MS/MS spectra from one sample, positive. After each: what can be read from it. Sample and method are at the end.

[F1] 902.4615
m/z: 120.0792 Int.: 18.0; m/z: 212.1011 Int.: 41.5; m/z: 229.1587 Int.: 14.8 C16H21O+; m/z: 230.1561 Int.: 15.9; m/z: 252.9925 Int.: 14.6
m/z: 324.0896 Int.: 18.5; m/z: 350.1376 Int.: 23.5; m/z: 377.0477 Int.: 15.3; m/z: 399.0284 Int.: 18.5; m/z: 406.2079 Int.: 18.2
m/z: 409.1941 Int.: 13.5; m/z: 428.1961 Int.: 13.8; m/z: 435.2198 Int.: 27.5; m/z: 436.2589 Int.: 18.8; m/z: 437.4222 Int.: 14.8 C26H53N4O+
m/z: 440.2507 Int.: 100.0; m/z: 441.2497 Int.: 47.4; m/z: 445.7179 Int.: 16.9; m/z: 464.2216 Int.: 27.5; m/z: 508.2569 Int.: 14.8
m/z: 531.2455 Int.: 13.5; m/z: 553.3169 Int.: 19.0; m/z: 594.2054 Int.: 14.0; m/z: 643.8810 Int.: 15.9; m/z: 669.3848 Int.: 13.8
m/z: 858.8138 Int.: 14.0; m/z: 892.1437 Int.: 18.8; m/z: 902.4614 Int.: 50.2 precursor
Annotation?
Best ion formula, uncertain: C42H64N9O13+. RT 233 s.
Candidates for C42H63N9O13 [M+H]+, with the chance of each: CCC(C)C(NC(=O)C1CCCN1C(=O)C(CC(N)=O)NC(=O)C1CCCN1C(=O)C(NC(=O)C(CC(=O)O)NC(=O)C(CO)NC(=O)C(N)Cc1ccccc1)C(C)CC)C(=O)O (0.14) | not listed (0.86)

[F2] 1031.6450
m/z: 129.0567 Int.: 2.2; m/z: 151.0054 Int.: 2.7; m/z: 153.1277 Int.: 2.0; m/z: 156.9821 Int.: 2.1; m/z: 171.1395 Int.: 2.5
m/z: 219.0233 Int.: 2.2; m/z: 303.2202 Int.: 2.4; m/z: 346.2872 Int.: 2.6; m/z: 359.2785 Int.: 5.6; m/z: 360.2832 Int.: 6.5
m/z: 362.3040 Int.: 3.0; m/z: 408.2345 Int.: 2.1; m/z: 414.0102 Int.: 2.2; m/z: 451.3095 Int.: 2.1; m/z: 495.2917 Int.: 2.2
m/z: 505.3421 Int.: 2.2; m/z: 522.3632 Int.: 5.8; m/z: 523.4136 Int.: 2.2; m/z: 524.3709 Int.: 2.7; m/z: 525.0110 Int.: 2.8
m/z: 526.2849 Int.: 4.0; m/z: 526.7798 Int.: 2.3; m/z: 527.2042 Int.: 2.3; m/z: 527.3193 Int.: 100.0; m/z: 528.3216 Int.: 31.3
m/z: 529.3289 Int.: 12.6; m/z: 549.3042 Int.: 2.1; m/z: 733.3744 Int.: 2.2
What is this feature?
Best ion formula, uncertain: C52H96NaO18+. Some main peaks are unassigned, so the spectrum may be mixed. RT 444 s.

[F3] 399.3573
m/z: 115.9718 Int.: 4.5; m/z: 123.1172 Int.: 6.1 C9H15+; m/z: 133.0683 Int.: 3.5; m/z: 136.9485 Int.: 3.5; m/z: 138.1328 Int.: 4.7
m/z: 149.0086 Int.: 3.3; m/z: 150.1439 Int.: 3.6; m/z: 150.9635 Int.: 4.2; m/z: 163.1556 Int.: 4.4; m/z: 164.9582 Int.: 4.1
m/z: 181.1215 Int.: 3.5; m/z: 221.2406 Int.: 3.9; m/z: 239.2374 Int.: 4.7 C16H31O+; m/z: 247.0238 Int.: 4.3; m/z: 262.7954 Int.: 3.4
m/z: 265.2728 Int.: 4.7; m/z: 283.1308 Int.: 5.7; m/z: 288.9263 Int.: 5.2; m/z: 295.2865 Int.: 3.4; m/z: 296.2947 Int.: 100.0 C19H38NO+
m/z: 296.9015 Int.: 4.9; m/z: 297.2970 Int.: 24.3; m/z: 299.2931 Int.: 3.8; m/z: 301.1944 Int.: 3.7; m/z: 302.2026 Int.: 5.5
m/z: 307.2270 Int.: 3.7; m/z: 361.2142 Int.: 4.0; m/z: 379.3282 Int.: 4.0
Annotation?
C23H47N2O3+; most likely C23H46N2O3 as [M+H]+. No structure assigned. RT 403 s.
Candidates for C23H46N2O3 [M+H]+, with the chance of each: pendecamaine, CCCCCCCCCCCCCCCC(=O)NCCC[N+](C)(C)CC(=O)[O-] (0.46) | not listed (0.54)

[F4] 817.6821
m/z: 99.0767 Int.: 10.8; m/z: 123.1174 Int.: 9.7 C9H15+; m/z: 125.0015 Int.: 15.5; m/z: 140.0695 Int.: 12.3 C7H10NO2+; m/z: 181.0896 Int.: 8.6
m/z: 184.0740 Int.: 100.0 C5H15NO4P+; m/z: 185.0748 Int.: 11.8; m/z: 186.0749 Int.: 11.8 C8H12NO4+; m/z: 206.8930 Int.: 9.2; m/z: 313.3516 Int.: 14.2
m/z: 341.2265 Int.: 9.0; m/z: 381.0730 Int.: 8.6; m/z: 401.2396 Int.: 8.6; m/z: 457.1171 Int.: 10.5; m/z: 471.0815 Int.: 9.9
m/z: 478.9534 Int.: 8.6; m/z: 506.9004 Int.: 9.0; m/z: 513.3430 Int.: 10.3; m/z: 521.2228 Int.: 9.9; m/z: 560.2721 Int.: 10.5
m/z: 575.4823 Int.: 8.4 C33H68O5P+; m/z: 581.2907 Int.: 11.0; m/z: 603.5703 Int.: 9.9; m/z: 631.5629 Int.: 10.8; m/z: 667.1957 Int.: 9.5
m/z: 675.6298 Int.: 9.0; m/z: 722.8924 Int.: 13.5; m/z: 762.3740 Int.: 11.2
What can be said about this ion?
Probably PC O-38:2, C46H90NO7P, as [M+NH4]+. RT 450 s.

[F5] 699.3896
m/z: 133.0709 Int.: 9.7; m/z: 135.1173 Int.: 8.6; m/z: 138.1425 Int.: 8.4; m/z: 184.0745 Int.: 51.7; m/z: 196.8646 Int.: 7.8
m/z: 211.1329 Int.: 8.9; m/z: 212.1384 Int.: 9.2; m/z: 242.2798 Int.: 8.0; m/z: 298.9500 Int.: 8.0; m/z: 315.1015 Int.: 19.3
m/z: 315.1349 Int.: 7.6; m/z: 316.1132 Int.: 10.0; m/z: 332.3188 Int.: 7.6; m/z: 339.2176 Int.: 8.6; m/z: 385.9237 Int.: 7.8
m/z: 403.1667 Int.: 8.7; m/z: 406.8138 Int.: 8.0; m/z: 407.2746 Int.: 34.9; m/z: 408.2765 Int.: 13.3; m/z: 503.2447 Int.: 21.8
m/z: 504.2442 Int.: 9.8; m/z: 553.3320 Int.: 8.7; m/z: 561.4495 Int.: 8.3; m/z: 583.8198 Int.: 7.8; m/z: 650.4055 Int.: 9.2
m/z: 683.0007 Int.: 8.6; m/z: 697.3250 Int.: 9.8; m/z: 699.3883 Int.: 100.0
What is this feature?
Precursor loses C6H10O4 to 553.3320. Low-mass fragments fit 135.1173 C10H15+. No formula scored well. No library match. RT 436 s.

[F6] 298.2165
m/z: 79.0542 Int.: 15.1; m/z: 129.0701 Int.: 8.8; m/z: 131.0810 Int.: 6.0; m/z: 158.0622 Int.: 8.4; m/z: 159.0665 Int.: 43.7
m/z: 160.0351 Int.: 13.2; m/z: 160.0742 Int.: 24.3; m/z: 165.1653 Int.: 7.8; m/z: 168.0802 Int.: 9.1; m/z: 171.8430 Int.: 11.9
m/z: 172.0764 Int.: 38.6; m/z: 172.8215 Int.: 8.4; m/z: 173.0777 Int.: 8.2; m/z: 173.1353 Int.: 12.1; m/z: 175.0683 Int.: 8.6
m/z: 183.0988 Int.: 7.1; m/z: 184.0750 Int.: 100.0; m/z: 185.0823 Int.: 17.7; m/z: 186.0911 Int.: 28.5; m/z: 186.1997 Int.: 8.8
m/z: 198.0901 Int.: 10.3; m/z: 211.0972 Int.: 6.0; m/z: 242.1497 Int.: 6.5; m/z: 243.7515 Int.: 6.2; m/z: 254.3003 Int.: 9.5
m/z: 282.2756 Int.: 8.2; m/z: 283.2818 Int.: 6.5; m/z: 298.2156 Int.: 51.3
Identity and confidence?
Ranked ion formulas (unconfirmed): C20H28NO+, score 0.92. The first would be C20H27NO as [M+H]+. Assuming C20H28NO+: peaks explained: 198.0901 C13H12NO+, 186.0911 C12H12NO+, 184.0750 C12H10NO+, 172.0764 C11H10NO+, 168.0802 C12H10N+, 129.0701 C10H9+, 79.0542 C6H7+. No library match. RT 422 s.

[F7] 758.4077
m/z: 80.9477 Int.: 15.2; m/z: 104.1134 Int.: 15.6; m/z: 161.0930 Int.: 13.0 C6H13N2O3+; m/z: 169.0247 Int.: 12.8 C6H5N2O4+; m/z: 183.1257 Int.: 12.6
m/z: 184.0711 Int.: 11.5 C7H10N3O3+; m/z: 199.1133 Int.: 20.4 C14H15O+; m/z: 227.0984 Int.: 42.5 C5H15N4O6+; m/z: 230.1156 Int.: 12.8; m/z: 245.1295 Int.: 13.7 C14H17N2O2+
m/z: 255.0045 Int.: 12.1; m/z: 268.1664 Int.: 24.1 C13H22N3O3+; m/z: 280.1689 Int.: 12.1 C19H22NO+; m/z: 344.1805 Int.: 100.0; m/z: 345.1853 Int.: 28.0
m/z: 345.2352 Int.: 11.9 C24H29N2+; m/z: 346.1907 Int.: 14.1; m/z: 353.1060 Int.: 13.5; m/z: 579.1936 Int.: 13.0; m/z: 581.7319 Int.: 14.1
m/z: 588.3048 Int.: 33.8; m/z: 589.3134 Int.: 13.5; m/z: 598.7356 Int.: 13.9; m/z: 615.0275 Int.: 13.0; m/z: 632.6726 Int.: 12.6
m/z: 634.4989 Int.: 12.8; m/z: 712.4233 Int.: 15.0; m/z: 758.4020 Int.: 25.2 precursor
Best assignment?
C37H56N7O10+; most likely C37H55N7O10 as [M+H]+. No structure assigned. A better scan would help confirm this. RT 235 s.
Candidates for C37H55N7O10 [M+H]+, with the chance of each: CC(NC(=O)C(N)C(C)C)C(=O)N1CCCC1C(=O)NC(Cc1ccccc1)C(=O)N1CCCC1C(=O)NC(CCC(=O)O)C(=O)NC(C(=O)O)C(C)C (in silico) (0.18) | not listed (0.82)

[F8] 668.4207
m/z: 83.0519 Int.: 10.7; m/z: 85.0281 Int.: 23.4 C4H5O2+; m/z: 107.0867 Int.: 11.2 C8H11+; m/z: 109.0984 Int.: 10.4; m/z: 111.0445 Int.: 15.8 C6H7O2+
m/z: 111.1196 Int.: 16.8; m/z: 129.0547 Int.: 31.6 C6H9O3+; m/z: 135.1192 Int.: 17.9; m/z: 153.0549 Int.: 27.5 C8H9O3+; m/z: 153.1278 Int.: 78.4 C10H17O+
m/z: 154.1336 Int.: 27.7; m/z: 166.0761 Int.: 10.2; m/z: 171.1382 Int.: 100.0 C10H19O2+; m/z: 185.0839 Int.: 10.1; m/z: 189.1489 Int.: 19.8 C10H21O3+
m/z: 202.0864 Int.: 11.2 C12H12NO2+; m/z: 211.1275 Int.: 13.1; m/z: 239.0898 Int.: 28.4 C12H15O5+; m/z: 257.0994 Int.: 13.1; m/z: 275.1136 Int.: 18.8 C12H19O7+
m/z: 276.1252 Int.: 10.2 C15H18NO4+; m/z: 293.1230 Int.: 13.0 C12H21O8+; m/z: 296.0219 Int.: 10.2; m/z: 333.1147 Int.: 13.0; m/z: 359.2771 Int.: 20.5 C20H39O5+
m/z: 373.2791 Int.: 10.9; m/z: 381.2606 Int.: 23.6; m/z: 507.4916 Int.: 10.1
Annotation?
C32H62NO13+; most likely C32H58O13 as [M+NH4]+. No structure assigned. RT 413 s.
Candidates for C32H58O13 [M+NH4]+, with the chance of each: Rha-Rha-C10-C10, CCCCCCCC(CC(=O)O)OC(=O)CC(CCCCCCC)OC1OC(C)C(O)C(O)C1OC1OC(C)C(O)C(O)C1O (0.28) | CCCCCCCC(CC(=O)O)OC(=O)CC(CCCCCCC)OC1OC(C)C(O)C(OC2OC(C)C(O)C(O)C2O)C1O (0.27) | CCCCCCCC(CC(=O)O)OC(=O)CC(CCCCCCC)OC1(OC2OC(C)C(O)C(O)C2O)COC(C)C(O)C1O (0.05) | CCCCCCCC(CC(=O)O)OC(=O)CC(CCCCCCC)OC1OC(C)C(O)C(O)C1(O)C1OC(C)C(O)C(O)C1O (0.03) | not listed (0.37)

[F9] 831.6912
m/z: 98.9818 Int.: 10.7; m/z: 124.0036 Int.: 13.2; m/z: 129.0883 Int.: 7.2; m/z: 184.0735 Int.: 100.0 C5H15NO4P+; m/z: 185.0764 Int.: 6.7
m/z: 199.1835 Int.: 7.7; m/z: 228.2079 Int.: 9.7; m/z: 256.9575 Int.: 7.5; m/z: 306.2773 Int.: 6.5 C20H36NO+; m/z: 339.2213 Int.: 8.9
m/z: 349.2638 Int.: 8.6; m/z: 355.3267 Int.: 7.8; m/z: 465.3398 Int.: 7.2; m/z: 503.3001 Int.: 8.9; m/z: 513.0778 Int.: 7.8
m/z: 526.2870 Int.: 10.0; m/z: 537.3984 Int.: 7.3 C27H58N2O6P+; m/z: 557.0355 Int.: 8.8; m/z: 648.8704 Int.: 8.5; m/z: 688.6253 Int.: 8.8 C44H82NO4+
m/z: 690.6587 Int.: 9.4; m/z: 729.0525 Int.: 8.3; m/z: 733.4926 Int.: 6.2; m/z: 747.3721 Int.: 6.5; m/z: 795.9704 Int.: 8.0
m/z: 799.0579 Int.: 7.0; m/z: 829.4028 Int.: 9.3; m/z: 830.0613 Int.: 7.7
Annotation?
Best ion formula, uncertain: C47H96N2O7P+. RT 436 s.

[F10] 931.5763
m/z: 166.9736 Int.: 4.7 C3H4O6P+; m/z: 180.0450 Int.: 3.7; m/z: 198.0541 Int.: 3.8; m/z: 214.0501 Int.: 4.7 C12H8NO3+; m/z: 294.2841 Int.: 4.3
m/z: 305.8488 Int.: 4.4; m/z: 325.2716 Int.: 100.0 C20H37O3+; m/z: 326.2755 Int.: 32.8; m/z: 327.2782 Int.: 5.5; m/z: 448.2671 Int.: 6.2
m/z: 466.2926 Int.: 41.0; m/z: 467.2945 Int.: 11.6; m/z: 467.3433 Int.: 4.0; m/z: 468.2913 Int.: 4.3; m/z: 469.3111 Int.: 5.3
m/z: 475.1711 Int.: 3.3; m/z: 510.2462 Int.: 8.5; m/z: 601.5347 Int.: 4.4; m/z: 618.1115 Int.: 4.5; m/z: 639.1932 Int.: 4.7
m/z: 658.0865 Int.: 4.7; m/z: 662.0189 Int.: 4.3; m/z: 700.1450 Int.: 3.4; m/z: 744.0427 Int.: 4.0; m/z: 833.4302 Int.: 3.6
m/z: 857.0317 Int.: 3.6; m/z: 871.2839 Int.: 4.1; m/z: 915.9485 Int.: 3.7
Identity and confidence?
Best ion formula, uncertain: C44H89N2O14P2+. RT 392 s.

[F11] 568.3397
m/z: 45.9305 Int.: 8.8; m/z: 75.8754 Int.: 6.1; m/z: 104.9711 Int.: 4.4; m/z: 111.0672 Int.: 6.3; m/z: 124.9838 Int.: 4.5
m/z: 125.0006 Int.: 12.6 C2H6O4P+; m/z: 140.0648 Int.: 5.5; m/z: 161.1183 Int.: 3.6; m/z: 164.9227 Int.: 4.0; m/z: 166.0633 Int.: 4.4 C5H13NO3P+
m/z: 167.9805 Int.: 16.7; m/z: 184.0745 Int.: 100.0; m/z: 185.0774 Int.: 12.2; m/z: 186.0750 Int.: 8.4 C8H12NO4+; m/z: 203.1474 Int.: 6.1
m/z: 244.9884 Int.: 4.7; m/z: 267.1544 Int.: 4.8; m/z: 332.8951 Int.: 5.8; m/z: 336.9951 Int.: 3.6; m/z: 342.3148 Int.: 5.0 C24H40N+
m/z: 355.2591 Int.: 5.2 C17H40O5P+; m/z: 412.8579 Int.: 5.1; m/z: 425.3878 Int.: 3.4; m/z: 437.2025 Int.: 7.3; m/z: 451.1697 Int.: 4.6
m/z: 481.1356 Int.: 4.5; m/z: 510.2558 Int.: 27.4; m/z: 511.9930 Int.: 4.1
What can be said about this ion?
Tentatively the lipid LPC 22:6 (C30H50NO7P, [M+H]+). RT 389 s.

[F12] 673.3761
m/z: 111.0442 Int.: 3.0 C6H7O2+; m/z: 172.1440 Int.: 2.8; m/z: 195.0613 Int.: 3.4 C8H12NaO4+; m/z: 209.2644 Int.: 3.0; m/z: 211.1328 Int.: 8.4 C12H19O3+
m/z: 225.1671 Int.: 3.4; m/z: 281.2381 Int.: 2.9; m/z: 290.1855 Int.: 3.1; m/z: 315.1035 Int.: 30.5; m/z: 315.1595 Int.: 3.9
m/z: 316.1117 Int.: 5.5; m/z: 319.2256 Int.: 4.1; m/z: 357.1893 Int.: 5.7; m/z: 357.2176 Int.: 3.2; m/z: 359.2078 Int.: 3.1 C18H31O7+
m/z: 373.1483 Int.: 3.0; m/z: 381.2630 Int.: 42.1; m/z: 382.2681 Int.: 8.7; m/z: 446.3105 Int.: 3.1; m/z: 449.3729 Int.: 3.0
m/z: 503.2450 Int.: 17.7; m/z: 504.2485 Int.: 3.4; m/z: 527.3212 Int.: 13.8; m/z: 528.3214 Int.: 4.8; m/z: 529.3969 Int.: 3.0
m/z: 538.2379 Int.: 3.3; m/z: 593.7073 Int.: 2.9; m/z: 673.3787 Int.: 100.0 precursor
Identity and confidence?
[M+Na]+ of C32H58O13; a weak lead is Rha-Rha-C10-C10, CCCCCCCC(CC(=O)O)OC(=O)CC(CCCCCCC)OC1OC(C)C(O)C(O)C1OC1OC(C)C(O)C(O)C1O or something close to it. RT 413 s.
Candidates for C32H58O13 [M+Na]+, with the chance of each: Rha-Rha-C10-C10, CCCCCCCC(CC(=O)O)OC(=O)CC(CCCCCCC)OC1OC(C)C(O)C(O)C1OC1OC(C)C(O)C(O)C1O (0.62) | CCCCCCCC(CC(=O)O)OC(=O)CC(CCCCCCC)OC1OC(C)C(O)C(OC2OC(C)C(O)C(O)C2O)C1O (0.06) | CCCCCCCC(CC(=O)O)OC(=O)CC(CCCCCCC)OC1(OC2OC(C)C(O)C(O)C2O)COC(C)C(O)C1O (0.05) | CCCCCC(C)C(CC(=O)O)OC(=O)CC(OC1OC(C)C(O)C(O)C1OC1OC(C)C(O)C(O)C1O)C(C)CCCCC (0.04) | not listed (0.23)

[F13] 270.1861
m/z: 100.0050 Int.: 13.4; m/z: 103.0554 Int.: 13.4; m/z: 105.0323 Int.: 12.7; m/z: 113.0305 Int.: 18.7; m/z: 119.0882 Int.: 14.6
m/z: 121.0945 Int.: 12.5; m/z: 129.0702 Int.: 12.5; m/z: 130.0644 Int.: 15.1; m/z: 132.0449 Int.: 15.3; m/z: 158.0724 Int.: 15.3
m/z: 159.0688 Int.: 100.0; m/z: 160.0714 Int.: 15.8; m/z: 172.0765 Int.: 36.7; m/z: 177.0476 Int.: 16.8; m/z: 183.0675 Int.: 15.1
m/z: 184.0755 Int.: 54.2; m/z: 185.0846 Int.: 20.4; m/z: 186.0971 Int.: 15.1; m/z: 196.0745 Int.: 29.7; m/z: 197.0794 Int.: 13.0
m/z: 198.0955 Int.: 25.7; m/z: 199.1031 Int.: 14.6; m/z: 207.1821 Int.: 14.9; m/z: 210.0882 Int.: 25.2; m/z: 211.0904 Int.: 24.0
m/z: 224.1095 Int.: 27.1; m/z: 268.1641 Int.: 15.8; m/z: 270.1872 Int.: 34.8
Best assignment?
Ranked ion formulas (unconfirmed): C18H24NO+, score 0.63. The first would be C18H23NO as [M+H]+. Assuming C18H24NO+: fragment formulas: 184.0755 C12H10NO+, 172.0765 C11H10NO+, 132.0449 C8H6NO+, 130.0644 C9H8N+, 129.0702 C10H9+, 105.0323 C7H5O+, 103.0554 C8H7+. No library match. RT 362 s.

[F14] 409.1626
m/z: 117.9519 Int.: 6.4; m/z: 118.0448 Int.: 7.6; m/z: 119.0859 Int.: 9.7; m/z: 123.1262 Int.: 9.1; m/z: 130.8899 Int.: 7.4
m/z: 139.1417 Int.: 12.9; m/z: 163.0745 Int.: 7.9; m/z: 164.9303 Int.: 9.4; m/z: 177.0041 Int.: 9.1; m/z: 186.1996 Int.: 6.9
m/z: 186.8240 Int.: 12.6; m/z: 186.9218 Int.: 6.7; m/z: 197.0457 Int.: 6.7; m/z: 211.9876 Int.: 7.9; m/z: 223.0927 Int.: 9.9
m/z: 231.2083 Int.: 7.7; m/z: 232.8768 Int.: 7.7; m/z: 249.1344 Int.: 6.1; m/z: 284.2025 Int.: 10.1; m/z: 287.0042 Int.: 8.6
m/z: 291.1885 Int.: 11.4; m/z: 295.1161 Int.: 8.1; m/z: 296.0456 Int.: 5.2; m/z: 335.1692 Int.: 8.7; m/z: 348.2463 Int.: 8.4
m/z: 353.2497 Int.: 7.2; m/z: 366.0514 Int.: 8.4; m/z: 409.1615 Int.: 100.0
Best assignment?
Best ion formula, uncertain: C22H26NaO6+. A better scan would help confirm this. RT 336 s.

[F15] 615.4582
m/z: 87.0500 Int.: 4.4; m/z: 104.0892 Int.: 4.9; m/z: 108.0877 Int.: 3.0; m/z: 111.0424 Int.: 10.3 C4H8NaO2+; m/z: 113.9157 Int.: 4.0
m/z: 124.0479 Int.: 3.5; m/z: 135.1220 Int.: 4.7; m/z: 153.0619 Int.: 3.9; m/z: 153.1280 Int.: 13.9 C10H17O+; m/z: 153.9608 Int.: 6.2
m/z: 171.1373 Int.: 8.5 C10H19O2+; m/z: 248.9184 Int.: 4.3; m/z: 280.8951 Int.: 3.6; m/z: 316.2972 Int.: 4.3; m/z: 317.1888 Int.: 6.0
m/z: 319.2254 Int.: 100.0; m/z: 320.2264 Int.: 25.1; m/z: 322.2680 Int.: 3.6; m/z: 322.3465 Int.: 3.3; m/z: 323.3072 Int.: 3.7
m/z: 328.2333 Int.: 3.9; m/z: 329.9426 Int.: 4.8; m/z: 366.1586 Int.: 5.4; m/z: 416.9521 Int.: 3.9; m/z: 421.3106 Int.: 3.4
m/z: 427.4243 Int.: 3.5; m/z: 429.1151 Int.: 3.5; m/z: 475.2290 Int.: 5.3
What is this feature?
Ion formula C36H64NaO6+; adduct and structure open. A better scan would help confirm this. RT 417 s.

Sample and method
Organism listed for the study: Homo sapiens
Mass spectrometer: maXis
Preparation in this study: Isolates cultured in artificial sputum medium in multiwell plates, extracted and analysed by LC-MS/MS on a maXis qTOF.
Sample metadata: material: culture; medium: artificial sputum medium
Data set: CF Strains ASM Media
Keywords: Cystic Fibrosis, isolates, pathogen
